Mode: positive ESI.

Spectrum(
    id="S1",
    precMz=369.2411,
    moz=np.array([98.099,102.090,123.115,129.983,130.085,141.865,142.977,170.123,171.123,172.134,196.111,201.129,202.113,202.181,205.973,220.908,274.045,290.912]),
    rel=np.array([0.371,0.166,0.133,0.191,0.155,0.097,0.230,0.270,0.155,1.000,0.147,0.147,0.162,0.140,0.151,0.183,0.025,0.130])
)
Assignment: Perindopril, CCCC(NC(C)C(=O)N1C(C(=O)O)CC2CCCCC21)C(=O)OCC or a close isomer (C19H32N2O5, [M+H]+). RT 3.7 min.

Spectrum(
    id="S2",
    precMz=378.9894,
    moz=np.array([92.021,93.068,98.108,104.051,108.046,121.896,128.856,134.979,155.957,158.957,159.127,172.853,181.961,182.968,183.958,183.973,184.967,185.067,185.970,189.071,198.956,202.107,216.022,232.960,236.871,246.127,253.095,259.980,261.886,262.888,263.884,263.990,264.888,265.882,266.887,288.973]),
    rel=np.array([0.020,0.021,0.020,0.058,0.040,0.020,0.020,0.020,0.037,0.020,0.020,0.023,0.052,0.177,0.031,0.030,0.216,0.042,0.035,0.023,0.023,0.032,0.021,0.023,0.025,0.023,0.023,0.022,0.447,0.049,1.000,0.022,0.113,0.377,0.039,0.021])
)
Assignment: Reads as inorganic or metal-containing ion. (p = 0.80). RT 3.4 min.

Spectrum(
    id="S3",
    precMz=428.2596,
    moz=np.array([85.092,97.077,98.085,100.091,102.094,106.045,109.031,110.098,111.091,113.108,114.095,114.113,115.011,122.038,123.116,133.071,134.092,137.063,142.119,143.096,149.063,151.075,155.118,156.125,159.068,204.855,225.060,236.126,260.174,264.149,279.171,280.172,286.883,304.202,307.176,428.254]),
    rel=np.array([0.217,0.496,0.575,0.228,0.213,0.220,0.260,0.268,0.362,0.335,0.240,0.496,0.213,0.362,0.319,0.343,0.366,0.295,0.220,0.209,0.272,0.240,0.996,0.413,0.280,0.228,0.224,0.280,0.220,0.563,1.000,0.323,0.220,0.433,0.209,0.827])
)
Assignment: [M+H]+ of C24H33N3O4; best candidate, uncertain: Ranolazine, COc1ccccc1OCC(O)CN1CCN(CC(=O)Nc2c(C)cccc2C)CC1. This scan alone may not settle the call. (p = 0.50). RT 3.3 min.
Possible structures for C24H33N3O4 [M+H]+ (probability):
  Ranolazine, COc1ccccc1OCC(O)CN1CCN(CC(=O)Nc2c(C)cccc2C)CC1 50%
  none of these 50%
Peak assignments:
  m/z 428.254 C24H34N3O4+ precursor
  m/z 264.149 C17H18N3+ (loss of C7H16O4)
  m/z 260.174 C15H22N3O+ (loss of C9H12O3)
  m/z 236.126 C13H18NO3+ (loss of C11H16N2O)
  m/z 155.118 C8H15N2O+
  m/z 151.075 C9H11O2+
  m/z 134.092 C4H12N3O2+
  m/z 123.116 C9H15+
  m/z 113.108 C6H13N2+
  m/z 111.091 C6H11N2+
  m/z 110.098 C7H12N+
  m/z 97.077 C5H9N2+

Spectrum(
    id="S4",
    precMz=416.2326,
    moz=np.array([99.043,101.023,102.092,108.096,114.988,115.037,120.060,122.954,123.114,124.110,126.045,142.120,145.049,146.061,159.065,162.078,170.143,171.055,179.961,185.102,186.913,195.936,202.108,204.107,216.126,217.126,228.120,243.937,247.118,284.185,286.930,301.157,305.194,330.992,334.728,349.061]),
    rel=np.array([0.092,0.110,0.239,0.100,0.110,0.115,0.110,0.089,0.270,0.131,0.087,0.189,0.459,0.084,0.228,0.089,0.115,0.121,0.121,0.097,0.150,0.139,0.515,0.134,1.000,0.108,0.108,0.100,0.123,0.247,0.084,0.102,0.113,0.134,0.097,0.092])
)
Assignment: Tentative composition C20H34NO8+. This scan alone may not settle the call. Some main peaks are unassigned, so the spectrum may be mixed. RT 3.2 min.

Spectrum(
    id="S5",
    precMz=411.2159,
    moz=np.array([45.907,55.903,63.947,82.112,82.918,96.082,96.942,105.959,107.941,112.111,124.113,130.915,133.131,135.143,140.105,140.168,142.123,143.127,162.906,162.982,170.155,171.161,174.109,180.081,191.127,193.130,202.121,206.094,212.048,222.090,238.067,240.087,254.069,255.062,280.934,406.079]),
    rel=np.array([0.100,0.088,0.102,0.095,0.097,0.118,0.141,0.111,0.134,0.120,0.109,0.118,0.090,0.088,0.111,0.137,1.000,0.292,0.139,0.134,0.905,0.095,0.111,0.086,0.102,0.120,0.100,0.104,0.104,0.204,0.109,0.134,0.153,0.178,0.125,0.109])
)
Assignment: [M+H]+ of C24H30N2O2S; best candidate, uncertain: Piperacetazine, CC(=O)c1ccc2c(c1)N(CCCN1CCC(CCO)CC1)c1ccccc1S2. (p = 0.58). RT 3.3 min.
Possible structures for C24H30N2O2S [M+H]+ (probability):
  Piperacetazine, CC(=O)c1ccc2c(c1)N(CCCN1CCC(CCO)CC1)c1ccccc1S2 58%
  none of these 42%
Peak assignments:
  m/z 238.067 C15H12NS+ (loss of C9H19NO2)
  m/z 222.090 C15H12NO+ (loss of C9H19NOS)
  m/z 206.094 C15H12N+
  m/z 202.121 C13H16NO+
  m/z 180.081 C13H10N+
  m/z 170.155 C10H20NO+
  m/z 142.123 C8H16NO+
  m/z 140.105 C8H14NO+
  m/z 124.113 C8H14N+
  m/z 112.111 C7H14N+
  m/z 96.082 C6H10N+

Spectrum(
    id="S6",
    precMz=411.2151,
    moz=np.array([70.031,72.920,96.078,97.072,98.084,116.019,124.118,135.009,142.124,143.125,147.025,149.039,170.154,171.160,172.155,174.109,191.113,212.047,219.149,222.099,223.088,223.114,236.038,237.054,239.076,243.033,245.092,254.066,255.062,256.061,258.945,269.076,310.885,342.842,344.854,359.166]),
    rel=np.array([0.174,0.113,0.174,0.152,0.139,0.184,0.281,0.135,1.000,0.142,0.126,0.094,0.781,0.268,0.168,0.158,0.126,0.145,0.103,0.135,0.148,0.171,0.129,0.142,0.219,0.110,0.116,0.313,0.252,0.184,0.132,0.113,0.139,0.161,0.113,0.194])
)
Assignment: Tentative composition C24H31N2O2S+. Some main peaks are unassigned, so the spectrum may be mixed. RT 3.2 min.

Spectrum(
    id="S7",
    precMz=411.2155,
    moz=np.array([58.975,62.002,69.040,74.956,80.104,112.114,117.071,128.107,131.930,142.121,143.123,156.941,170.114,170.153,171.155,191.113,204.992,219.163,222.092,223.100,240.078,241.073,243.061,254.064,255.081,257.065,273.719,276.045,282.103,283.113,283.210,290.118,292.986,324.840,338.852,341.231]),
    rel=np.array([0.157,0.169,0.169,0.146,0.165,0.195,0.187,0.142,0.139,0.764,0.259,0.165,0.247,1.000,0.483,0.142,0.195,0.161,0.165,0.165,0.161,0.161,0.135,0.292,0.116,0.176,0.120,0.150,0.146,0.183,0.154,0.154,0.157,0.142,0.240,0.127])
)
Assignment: [M+H]+ of C24H30N2O2S; best candidate, uncertain: Piperacetazine, CC(=O)c1ccc2c(c1)N(CCCN1CCC(CCO)CC1)c1ccccc1S2. Some main peaks are unassigned, so the spectrum may be mixed. RT 3.2 min.

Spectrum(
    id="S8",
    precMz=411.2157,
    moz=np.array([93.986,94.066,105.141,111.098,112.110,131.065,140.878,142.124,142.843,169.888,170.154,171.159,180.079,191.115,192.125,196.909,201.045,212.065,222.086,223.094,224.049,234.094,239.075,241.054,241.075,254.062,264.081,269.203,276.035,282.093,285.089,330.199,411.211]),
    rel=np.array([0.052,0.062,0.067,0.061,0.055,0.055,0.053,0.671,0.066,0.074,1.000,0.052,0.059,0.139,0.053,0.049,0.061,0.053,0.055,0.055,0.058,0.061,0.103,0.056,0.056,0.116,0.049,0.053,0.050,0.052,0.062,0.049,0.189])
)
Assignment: [M+H]+ of C24H30N2O2S; best candidate, uncertain: Piperacetazine, CC(=O)c1ccc2c(c1)N(CCCN1CCC(CCO)CC1)c1ccccc1S2. Class: Benzothiazines. (p = 0.58). RT 3.4 min.
Possible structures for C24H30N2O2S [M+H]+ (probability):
  Piperacetazine, CC(=O)c1ccc2c(c1)N(CCCN1CCC(CCO)CC1)c1ccccc1S2 58%
  none of these 42%
Peak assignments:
  m/z 411.211 C24H31N2O2S+ precursor
  m/z 282.093 C17H16NOS+ (loss of C7H15NO)
  m/z 264.081 C17H14NS+ (loss of C7H17NO2)
  m/z 254.062 C15H12NOS+ (loss of C9H19NO)
  m/z 234.094 C13H16NOS+ (loss of C11H15NO)
  m/z 180.079 C13H10N+
  m/z 170.154 C10H20NO+
  m/z 142.124 C8H16NO+
  m/z 112.110 C7H14N+
  m/z 94.066 C6H8N+

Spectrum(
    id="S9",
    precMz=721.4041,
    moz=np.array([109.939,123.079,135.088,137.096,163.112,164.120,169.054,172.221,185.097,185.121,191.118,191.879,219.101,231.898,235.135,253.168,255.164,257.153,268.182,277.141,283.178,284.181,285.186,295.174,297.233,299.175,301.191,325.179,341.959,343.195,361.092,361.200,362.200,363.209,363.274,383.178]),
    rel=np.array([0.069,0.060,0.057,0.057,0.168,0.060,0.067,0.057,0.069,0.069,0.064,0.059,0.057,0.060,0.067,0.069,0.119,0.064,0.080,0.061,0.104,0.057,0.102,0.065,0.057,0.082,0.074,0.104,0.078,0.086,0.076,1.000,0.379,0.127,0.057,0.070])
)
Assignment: Tentative composition C42H57O10+. Another ion of the same compound would help confirm this. (p = 0.53). RT 3.9 min.
Peak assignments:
  m/z 383.178 C30H23+
  m/z 363.274 C19H39O6+
  m/z 363.209 C28H27+
  m/z 361.200 C21H29O5+
  m/z 361.092 C18H17O8+
  m/z 343.195 C14H31O9+
  m/z 325.179 C21H25O3+
  m/z 301.191 C23H25+
  m/z 295.174 C13H27O7+
  m/z 285.186 C19H25O2+
  m/z 283.178 C12H27O7+
  m/z 277.141 C16H21O4+
  m/z 257.153 C17H21O2+
  m/z 235.135 C14H19O3+
  m/z 219.101 C13H15O3+
  m/z 185.097 C13H13O+
  m/z 163.112 C11H15O+
  m/z 137.096 C9H13O+
  m/z 123.079 C8H11O+

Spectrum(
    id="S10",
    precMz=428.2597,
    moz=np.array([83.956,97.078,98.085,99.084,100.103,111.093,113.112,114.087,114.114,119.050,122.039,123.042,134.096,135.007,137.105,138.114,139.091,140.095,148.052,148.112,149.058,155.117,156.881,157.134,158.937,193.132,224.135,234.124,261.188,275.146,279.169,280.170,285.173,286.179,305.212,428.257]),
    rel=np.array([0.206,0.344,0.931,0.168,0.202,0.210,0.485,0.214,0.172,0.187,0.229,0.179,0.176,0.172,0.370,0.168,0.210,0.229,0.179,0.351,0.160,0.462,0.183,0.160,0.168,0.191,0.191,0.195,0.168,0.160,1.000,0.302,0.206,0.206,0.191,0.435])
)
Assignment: Likely Ranolazine, COc1ccccc1OCC(O)CN1CCN(CC(=O)Nc2c(C)cccc2C)CC1 or a close isomer (C24H33N3O4, [M+H]+). This scan alone may not settle the call. (p = 0.72). RT 3.6 min.
Possible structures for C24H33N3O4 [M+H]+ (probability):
  Ranolazine, COc1ccccc1OCC(O)CN1CCN(CC(=O)Nc2c(C)cccc2C)CC1 44%
  COc1ccccc1OCC(O)CN1CCN(CC(=O)Nc2ccc(C)cc2C)CC1 8%
  COc1ccccc1OCC(O)CN1CCN(CC(=O)Nc2cc(C)ccc2C)CC1 4%
  COc1cccc(OCC(O)CN2CCN(CC(=O)Nc3c(C)cccc3C)CC2)c1 3%
  none of these 41%
Peak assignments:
  m/z 428.257 C24H34N3O4+ precursor
  m/z 305.212 C19H29O3+ (loss of C5H5N3O)
  m/z 286.179 C18H24NO2+ (loss of C6H10N2O2)
  m/z 279.169 C15H23N2O3+ (loss of C9H11NO)
  m/z 193.132 C11H17N2O+
  m/z 157.134 C8H17N2O+
  m/z 155.117 C8H15N2O+
  m/z 148.112 C10H14N+
  m/z 134.096 C9H12N+
  m/z 119.050 C8H7O+

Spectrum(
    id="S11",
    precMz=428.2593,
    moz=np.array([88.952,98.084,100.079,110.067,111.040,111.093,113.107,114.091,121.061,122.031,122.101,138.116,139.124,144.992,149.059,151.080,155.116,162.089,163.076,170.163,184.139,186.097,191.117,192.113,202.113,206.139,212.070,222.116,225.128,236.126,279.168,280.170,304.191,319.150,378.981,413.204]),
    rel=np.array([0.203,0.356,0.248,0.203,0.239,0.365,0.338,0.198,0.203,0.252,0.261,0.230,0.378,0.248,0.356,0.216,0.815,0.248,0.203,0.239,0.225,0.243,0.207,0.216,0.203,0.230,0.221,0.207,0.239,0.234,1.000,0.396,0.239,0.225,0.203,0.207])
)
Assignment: Likely Ranolazine, COc1ccccc1OCC(O)CN1CCN(CC(=O)Nc2c(C)cccc2C)CC1 or a close isomer (C24H33N3O4, [M+H]+). This scan alone may not settle the call. (p = 0.70). RT 3.6 min.
Possible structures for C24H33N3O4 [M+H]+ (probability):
  Ranolazine, COc1ccccc1OCC(O)CN1CCN(CC(=O)Nc2c(C)cccc2C)CC1 38%
  COc1ccccc1OCC(O)CN1CCN(CC(=O)Nc2ccc(C)cc2C)CC1 7%
  COc1ccccc1OCC(O)CN1CCN(CC(=O)Nc2cc(C)ccc2C)CC1 4%
  none of these 51%
Peak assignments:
  m/z 304.191 C18H26NO3+ (loss of C6H8N2O)
  m/z 279.168 C15H23N2O3+ (loss of C9H11NO)
  m/z 236.126 C13H18NO3+ (loss of C11H16N2O)
  m/z 225.128 C16H17O+
  m/z 212.070 C13H10NO2+
  m/z 206.139 C9H20NO4+
  m/z 192.113 C10H14N3O+
  m/z 191.117 C11H15N2O+
  m/z 170.163 C9H20N3+
  m/z 163.076 C10H11O2+
  m/z 155.116 C8H15N2O+
  m/z 149.059 C9H9O2+
  m/z 139.124 C8H15N2+
  m/z 121.061 C3H9N2O3+
  m/z 114.091 C6H12NO+
  m/z 113.107 C6H13N2+
  m/z 111.093 C6H11N2+

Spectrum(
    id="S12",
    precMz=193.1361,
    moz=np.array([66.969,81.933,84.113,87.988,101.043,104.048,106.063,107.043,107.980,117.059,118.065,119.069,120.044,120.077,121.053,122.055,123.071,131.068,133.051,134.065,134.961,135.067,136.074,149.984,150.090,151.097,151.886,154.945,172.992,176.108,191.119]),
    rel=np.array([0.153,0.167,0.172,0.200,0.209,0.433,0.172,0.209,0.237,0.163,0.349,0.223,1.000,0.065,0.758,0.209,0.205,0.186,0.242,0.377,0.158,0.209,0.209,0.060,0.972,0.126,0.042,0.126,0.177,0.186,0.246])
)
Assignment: [M+H]+ of C11H16N2O; best candidate, uncertain: Ortho-Methoxyphenylpiperazine, COc1ccccc1N1CCNCC1. (p = 0.58). RT 2.8 min.
Possible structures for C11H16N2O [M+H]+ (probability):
  Ortho-Methoxyphenylpiperazine, COc1ccccc1N1CCNCC1 58%
  Para-Methoxyphenylpiperazine, COc1ccc(N2CCNCC2)cc1 18%
  none of these 24%
Peak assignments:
  m/z 176.108 C11H14NO+ (loss of NH3)
  m/z 150.090 C9H12NO+ (loss of C2H5N)
  m/z 136.074 C8H10NO+ (loss of C3H7N)
  m/z 120.044 C7H6NO+ (loss of C4H11N)
  m/z 118.065 C8H8N+ (loss of C3H9NO)
  m/z 106.063 C7H8N+ (loss of C4H9NO)
  m/z 104.048 C7H6N+ (loss of C4H11NO)

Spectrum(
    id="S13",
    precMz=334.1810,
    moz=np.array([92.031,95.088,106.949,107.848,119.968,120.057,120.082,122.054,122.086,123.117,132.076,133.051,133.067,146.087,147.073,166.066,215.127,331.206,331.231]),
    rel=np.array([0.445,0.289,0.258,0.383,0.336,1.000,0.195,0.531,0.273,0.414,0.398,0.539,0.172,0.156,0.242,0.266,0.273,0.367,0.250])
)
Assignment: Tentative composition C20H25NNaO2+. Another ion of the same compound would help confirm this. Some main peaks are unassigned, so the spectrum may be mixed. RT 3.2 min.

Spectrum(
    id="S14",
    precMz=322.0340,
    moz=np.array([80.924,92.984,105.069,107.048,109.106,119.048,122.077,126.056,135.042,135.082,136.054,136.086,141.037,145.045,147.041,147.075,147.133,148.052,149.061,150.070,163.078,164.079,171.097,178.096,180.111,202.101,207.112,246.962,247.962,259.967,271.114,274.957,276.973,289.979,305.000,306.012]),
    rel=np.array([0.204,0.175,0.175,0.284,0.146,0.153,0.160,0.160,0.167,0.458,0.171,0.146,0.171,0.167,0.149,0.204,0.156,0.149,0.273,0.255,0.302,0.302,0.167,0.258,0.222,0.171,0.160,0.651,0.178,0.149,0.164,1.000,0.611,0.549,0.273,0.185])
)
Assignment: Tentative composition C12H13BrN5O+. This scan alone may not settle the call. Some main peaks are unassigned, so the spectrum may be mixed. RT 3.6 min.

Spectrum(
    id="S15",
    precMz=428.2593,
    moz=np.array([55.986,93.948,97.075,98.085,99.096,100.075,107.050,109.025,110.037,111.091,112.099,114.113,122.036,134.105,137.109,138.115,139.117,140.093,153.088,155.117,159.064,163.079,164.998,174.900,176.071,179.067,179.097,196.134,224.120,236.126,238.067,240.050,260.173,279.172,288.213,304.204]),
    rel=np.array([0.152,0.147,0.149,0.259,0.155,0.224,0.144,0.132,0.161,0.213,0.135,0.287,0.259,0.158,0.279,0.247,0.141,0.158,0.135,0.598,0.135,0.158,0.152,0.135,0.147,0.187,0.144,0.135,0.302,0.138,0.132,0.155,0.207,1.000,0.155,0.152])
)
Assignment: Tentatively Ranolazine, COc1ccccc1OCC(O)CN1CCN(CC(=O)Nc2c(C)cccc2C)CC1 or a related isomer (C24H33N3O4, [M+H]+). This scan alone may not settle the call. (p = 0.65). RT 3.3 min.
Possible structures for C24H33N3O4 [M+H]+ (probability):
  Ranolazine, COc1ccccc1OCC(O)CN1CCN(CC(=O)Nc2c(C)cccc2C)CC1 38%
  none of these 62%
Peak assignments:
  m/z 260.173 C15H22N3O+ (loss of C9H12O3)
  m/z 236.126 C13H18NO3+ (loss of C11H16N2O)
  m/z 196.134 C11H18NO2+
  m/z 176.071 C10H10NO2+
  m/z 159.064 C7H11O4+
  m/z 155.117 C8H15N2O+
  m/z 153.088 C4H13N2O4+
  m/z 111.091 C6H11N2+
  m/z 107.050 C7H7O+
  m/z 100.075 C5H10NO+
  m/z 97.075 C5H9N2+

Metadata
MS platform: maXis
Dose: 10 µM
Extract: methanol
Run type: standard
Data set: NIH Pharmacologically Active Library
